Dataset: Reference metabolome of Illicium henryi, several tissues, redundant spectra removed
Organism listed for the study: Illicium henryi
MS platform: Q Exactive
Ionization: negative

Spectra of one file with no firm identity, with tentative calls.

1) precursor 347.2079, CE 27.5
59.0138 100 C2H3O2-
111.0816 49 C7H11O-
181.1235 23 C11H17O2- loss of C6H14O5
57.0345 10 C3H5O-
125.0607 9 C7H9O2-
55.0189 5 C3H3O-
69.0346 5 C4H5O-
71.0503 5 C4H7O-
61.9885 4
287.1856 4
123.0817 4
83.0505 3
Annotation: Tentative composition C17H31O7-. Estimated probability 0.61.

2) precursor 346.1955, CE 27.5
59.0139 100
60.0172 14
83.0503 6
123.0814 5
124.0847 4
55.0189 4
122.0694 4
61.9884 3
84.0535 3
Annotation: Fragments with one fitting formula: 83.0503 C5H7O-, 59.0139 C2H3O2-.

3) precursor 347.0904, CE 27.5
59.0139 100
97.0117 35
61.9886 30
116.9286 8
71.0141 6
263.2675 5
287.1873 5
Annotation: Fragments with one fitting formula: 71.0141 C3H3O2-, 59.0139 C2H3O2-.

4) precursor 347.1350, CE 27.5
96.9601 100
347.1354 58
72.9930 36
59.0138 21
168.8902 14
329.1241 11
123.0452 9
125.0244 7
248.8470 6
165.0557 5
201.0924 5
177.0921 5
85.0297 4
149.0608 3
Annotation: Tentative composition C15H23O9-.

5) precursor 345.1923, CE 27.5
59.0138 100 C2H3O2-
85.0296 16 C4H5O2-
181.1235 3
137.0975 3
Annotation: Likely formula C17H30O7 ([M-H]-, ion C17H29O7-). Estimated probability 0.71.

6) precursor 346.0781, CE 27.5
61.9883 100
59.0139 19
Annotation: Fragments with one fitting formula: 59.0139 C2H3O2-. Formula candidates: C13H16NO10- (score 0.89, explains 79%).

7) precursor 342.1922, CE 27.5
59.0138 100 C2H3O2-
Annotation: Likely formula C17H29NO6 ([M-H]-, ion C17H28NO6-). Estimated probability 0.73.

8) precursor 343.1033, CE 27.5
343.1034 100 C15H19O9- precursor
161.0971 15 C11H13O- loss of C4H6O8
61.9883 14
57.0345 13 C3H5O-
143.0865 10 C11H11-
137.0609 9 C8H9O2-
189.0925 8 C12H13O2- loss of C3H6O7
171.0808 8
263.0927 8 C14H15O5- loss of CH4O4
96.9598 8
149.0607 7 C9H9O2- loss of C6H10O7
59.0138 7 C2H3O2-
101.0244 7 C4H5O3-
81.0347 5 C5H5O-
Annotation: Tentative composition C15H19O9-. Estimated probability 0.86.

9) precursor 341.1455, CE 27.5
59.0139 100 C2H3O2-
281.1244 68 C11H21O8- loss of C2H4O2
71.0138 50 C3H3O2-
96.9601 44
101.0244 35 C4H5O3-
89.0244 31 C3H5O3-
73.0294 29 C3H5O2-
117.0194 25 C4H5O4-
113.0247 19 C5H5O3-
161.0457 18 C6H9O5- loss of C7H16O5
85.0295 17 C4H5O2-
125.0240 10 C6H5O3-
305.0677 9
119.0347 9 C4H7O4-
Annotation: Likely formula C11H22O8 ([M+CH3COO]-, ion C13H25O10-). Estimated probability 0.85.

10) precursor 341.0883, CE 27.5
135.0453 100 C8H7O2-
179.0351 69 C9H7O4- loss of C6H10O5
341.0881 9 C15H17O9- precursor
134.0377 3
Annotation: [M-H]- of C15H18O9; probably Caffeic acid 3-glucoside, O=C(O)C=Cc1ccc(O)c(OC2OC(CO)C(O)C(O)C2O)c1 or a near isomer. Estimated probability 0.87.
Candidates for C15H18O9 [M-H]-, with the chance of each: 0.10 Glucocaffeic acid, O=C(O)C=Cc1ccc(OC2OC(CO)C(O)C(O)C2O)c(O)c1; 0.10 Caffeic acid hexoside, O=C(C=Cc1ccc(O)c(O)c1)OC1OC(CO)C(O)C(O)C1O; 0.06 Caffeic acid 3-glucoside, O=C(O)C=Cc1ccc(O)c(OC2OC(CO)C(O)C(O)C2O)c1; 0.74 something else

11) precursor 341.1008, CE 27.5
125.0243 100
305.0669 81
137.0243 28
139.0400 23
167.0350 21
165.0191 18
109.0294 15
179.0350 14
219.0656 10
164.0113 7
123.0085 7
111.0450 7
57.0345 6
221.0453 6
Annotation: Fragments with one fitting formula: 139.0400 C7H7O3-, 125.0243 C6H5O3-, 111.0450 C6H7O2-, 109.0294 C6H5O2-, 57.0345 C3H5O-.

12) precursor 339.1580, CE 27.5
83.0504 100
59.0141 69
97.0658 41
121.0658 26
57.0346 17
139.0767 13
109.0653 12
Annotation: Fragments with one fitting formula: 121.0658 C8H9O-, 97.0658 C6H9O-, 83.0504 C5H7O-, 59.0141 C2H3O2-, 57.0346 C3H5O-.

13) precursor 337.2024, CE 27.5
179.1078 100 C11H15O2- loss of C8H14O3
167.0715 61 C9H11O3- loss of C10H18O2
337.2028 48 C19H29O5- precursor
141.0923 43 C8H13O2- loss of C11H16O3
185.0822 38 C9H13O4- loss of C10H16O
59.0139 37 C2H3O2-
123.0816 26 C8H11O-
295.0860 15
95.0501 11 C6H7O-
167.1082 11 C10H15O2- loss of C9H14O3
71.0138 9 C3H3O2-
99.0089 8 C4H3O3-
169.1233 7 C10H17O2- loss of C9H12O3
137.0974 6 C9H13O-
Annotation: Tentative composition C19H29O5-. Estimated probability 0.86.

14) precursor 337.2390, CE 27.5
139.1129 100 C9H15O- loss of C11H18O3
137.0972 31 C9H13O-
337.2392 28 C20H33O4- precursor
201.1134 18 C10H17O4- loss of C10H16
255.2330 13 C16H31O2- loss of C4H2O2
96.9598 13
97.0660 9 C6H9O-
157.1236 8 C9H17O2- loss of C11H16O2
59.0139 6 C2H3O2-
Annotation: [M-H]- of C20H34O4; best candidate, uncertain: 10-[(2Z)-3,7-dimethylocta-2,6-dienoxy]-10-oxodecanoic acid, CC(C)=CCCC(C)=CCOC(=O)CCCCCCCCC(=O)O. Estimated probability 0.53.
Candidates for C20H34O4 [M-H]-, with the chance of each: 0.53 10-[(2Z)-3,7-dimethylocta-2,6-dienoxy]-10-oxodecanoic acid, CC(C)=CCCC(C)=CCOC(=O)CCCCCCCCC(=O)O; 0.47 something else

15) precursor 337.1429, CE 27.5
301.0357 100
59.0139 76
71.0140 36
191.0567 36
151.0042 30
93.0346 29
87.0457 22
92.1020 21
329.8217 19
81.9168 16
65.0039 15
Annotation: Fragments with one fitting formula: 93.0346 C6H5O-, 87.0457 C4H7O2-, 71.0140 C3H3O2-, 59.0139 C2H3O2-.
